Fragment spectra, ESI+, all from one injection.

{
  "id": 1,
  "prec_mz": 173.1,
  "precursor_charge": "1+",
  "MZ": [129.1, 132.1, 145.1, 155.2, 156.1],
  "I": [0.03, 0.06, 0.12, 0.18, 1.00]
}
Tentative composition C8H17N2O2+. This scan alone may not settle the call. It comes off at 12.2 min. Energy setting: 35.

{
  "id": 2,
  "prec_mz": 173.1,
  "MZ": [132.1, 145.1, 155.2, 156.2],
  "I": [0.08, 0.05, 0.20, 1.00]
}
Composition C8H17N2O2+; not identified further. This scan alone may not settle the call. It comes off at 12.3 min. Energy setting: 35.

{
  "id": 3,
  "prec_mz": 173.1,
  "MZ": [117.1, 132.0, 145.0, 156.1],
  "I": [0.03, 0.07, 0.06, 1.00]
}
Composition C8H17N2O2+; not identified further. This scan alone may not settle the call. It comes off at 12.3 min. Energy setting: 35.

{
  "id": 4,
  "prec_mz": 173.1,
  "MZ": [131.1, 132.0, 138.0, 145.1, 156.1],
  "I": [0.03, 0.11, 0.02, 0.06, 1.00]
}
Composition C8H17N2O2+; not identified further. This scan alone may not settle the call. It comes off at 12.3 min. Energy setting: 35.

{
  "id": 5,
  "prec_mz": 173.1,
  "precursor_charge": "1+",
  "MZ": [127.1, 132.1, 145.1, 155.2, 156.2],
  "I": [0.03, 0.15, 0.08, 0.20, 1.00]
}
Composition C8H17N2O2+; not identified further. This scan alone may not settle the call. It comes off at 12.4 min. Energy setting: 35.

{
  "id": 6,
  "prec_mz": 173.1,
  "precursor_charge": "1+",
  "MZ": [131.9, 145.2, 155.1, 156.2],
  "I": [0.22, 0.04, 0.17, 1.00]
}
Composition C8H17N2O2+; not identified further. This scan alone may not settle the call. It comes off at 12.4 min. Energy setting: 35.

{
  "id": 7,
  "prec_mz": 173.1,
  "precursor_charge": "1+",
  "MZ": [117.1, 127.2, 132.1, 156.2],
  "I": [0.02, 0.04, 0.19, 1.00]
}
Tentative composition C8H17N2O2+. Another ion of the same compound would help confirm this. It comes off at 12.4 min. Energy setting: 35.

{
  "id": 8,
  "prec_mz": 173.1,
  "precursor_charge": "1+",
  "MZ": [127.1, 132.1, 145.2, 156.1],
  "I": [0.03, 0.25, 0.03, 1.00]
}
Tentative composition C8H17N2O2+. Another ion of the same compound would help confirm this. Estimated probability 0.64. It comes off at 12.5 min. Energy setting: 35.

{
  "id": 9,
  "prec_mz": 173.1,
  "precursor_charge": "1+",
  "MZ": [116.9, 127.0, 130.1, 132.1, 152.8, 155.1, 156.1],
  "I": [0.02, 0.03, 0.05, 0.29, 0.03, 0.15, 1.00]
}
Tentative composition C8H17N2O2+. Another ion of the same compound would help confirm this. It comes off at 12.5 min. Energy setting: 35.

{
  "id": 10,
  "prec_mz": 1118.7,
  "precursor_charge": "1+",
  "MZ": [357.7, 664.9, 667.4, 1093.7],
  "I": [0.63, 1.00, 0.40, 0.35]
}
Tentative composition C60H96N9O11+. Another ion of the same compound would help confirm this. It comes off at 12.5 min. Energy setting: 35.

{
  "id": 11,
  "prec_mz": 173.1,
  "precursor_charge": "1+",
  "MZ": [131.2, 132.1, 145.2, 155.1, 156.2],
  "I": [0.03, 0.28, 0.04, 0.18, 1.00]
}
Tentative composition C8H17N2O2+. Another ion of the same compound would help confirm this. It comes off at 12.5 min. Energy setting: 35.

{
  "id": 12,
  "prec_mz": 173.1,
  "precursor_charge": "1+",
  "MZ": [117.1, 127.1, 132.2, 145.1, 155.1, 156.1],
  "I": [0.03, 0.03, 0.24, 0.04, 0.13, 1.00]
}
Tentative composition C8H17N2O2+. Another ion of the same compound would help confirm this. It comes off at 12.6 min. Energy setting: 35.

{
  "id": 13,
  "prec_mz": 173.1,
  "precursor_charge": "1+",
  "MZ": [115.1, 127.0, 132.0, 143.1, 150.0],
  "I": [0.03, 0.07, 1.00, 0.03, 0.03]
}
Tentative composition C8H17N2O2+. Another ion of the same compound would help confirm this. It comes off at 12.6 min. Energy setting: 35.

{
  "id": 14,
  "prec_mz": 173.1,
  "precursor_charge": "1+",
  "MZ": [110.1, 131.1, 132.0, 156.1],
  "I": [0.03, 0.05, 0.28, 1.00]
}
Tentative composition C8H17N2O2+. Another ion of the same compound would help confirm this. It comes off at 12.6 min. Energy setting: 35.

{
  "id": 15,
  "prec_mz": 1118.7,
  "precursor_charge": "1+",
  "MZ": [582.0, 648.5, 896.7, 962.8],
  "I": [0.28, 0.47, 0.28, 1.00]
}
Tentative composition C60H96N9O11+. Another ion of the same compound would help confirm this. Estimated probability 0.70. It comes off at 12.6 min. Energy setting: 35.

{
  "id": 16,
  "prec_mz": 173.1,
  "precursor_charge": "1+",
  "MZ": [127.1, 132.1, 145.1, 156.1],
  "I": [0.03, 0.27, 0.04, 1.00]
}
Tentative composition C8H17N2O2+. Another ion of the same compound would help confirm this. It comes off at 12.7 min. Energy setting: 35.

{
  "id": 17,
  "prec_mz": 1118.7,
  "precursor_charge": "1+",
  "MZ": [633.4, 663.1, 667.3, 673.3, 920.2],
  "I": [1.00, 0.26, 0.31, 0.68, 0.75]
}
Tentative composition C60H96N9O11+. Another ion of the same compound would help confirm this. Estimated probability 0.76. It comes off at 12.8 min. Energy setting: 35.

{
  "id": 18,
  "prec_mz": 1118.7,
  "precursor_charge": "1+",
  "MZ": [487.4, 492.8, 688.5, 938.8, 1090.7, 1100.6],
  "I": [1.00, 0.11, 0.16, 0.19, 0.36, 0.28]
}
Tentatively Aureobasidin A, CCC(C)C1NC(=O)C2CCCN2C(=O)C(Cc2ccccc2)N(C)C(=O)C(Cc2ccccc2)NC(=O)C(C(C)C)N(C)C(=O)C(C(C)CC)OC(=O)C(C(C)(C)O)N(C)C(=O)C(CC(C)C)NC(=O)C(C(C)C)N(C)C1=O or a related isomer (C60H92N8O11, [M+NH4]+). Another ion of the same compound would help confirm this. Estimated probability 0.50. It comes off at 12.9 min. Energy setting: 35.

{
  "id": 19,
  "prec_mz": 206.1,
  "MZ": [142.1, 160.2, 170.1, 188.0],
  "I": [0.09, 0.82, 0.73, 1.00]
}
Tentative composition C8H16NO5+. This scan alone may not settle the call. It comes off at 12.9 min. Energy setting: 35.

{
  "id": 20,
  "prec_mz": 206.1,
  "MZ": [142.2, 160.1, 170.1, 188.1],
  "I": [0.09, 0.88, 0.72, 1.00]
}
Tentative composition C8H16NO5+. This scan alone may not settle the call. It comes off at 12.9 min. Energy setting: 35.

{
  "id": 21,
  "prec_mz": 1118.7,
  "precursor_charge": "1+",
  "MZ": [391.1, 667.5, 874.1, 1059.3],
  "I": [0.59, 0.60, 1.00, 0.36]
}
Tentative composition C60H96N9O11+. Another ion of the same compound would help confirm this. It comes off at 13.6 min. Energy setting: 35.

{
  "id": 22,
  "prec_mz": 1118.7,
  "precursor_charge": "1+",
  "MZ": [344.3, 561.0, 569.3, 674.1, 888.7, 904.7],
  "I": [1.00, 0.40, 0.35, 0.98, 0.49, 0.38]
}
Tentative composition C60H96N9O11+. Another ion of the same compound would help confirm this. Estimated probability 0.60. It comes off at 13.8 min. Energy setting: 35.

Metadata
Species named by the depositors: Brassica oleracea var. capitata
Acquired on: LTQ-FT (Thermo Fisher Scientific)
Sample: organism: Brassica oleracea var. capitata; tissue: leaf; cultivar: Teruyoshi
Title: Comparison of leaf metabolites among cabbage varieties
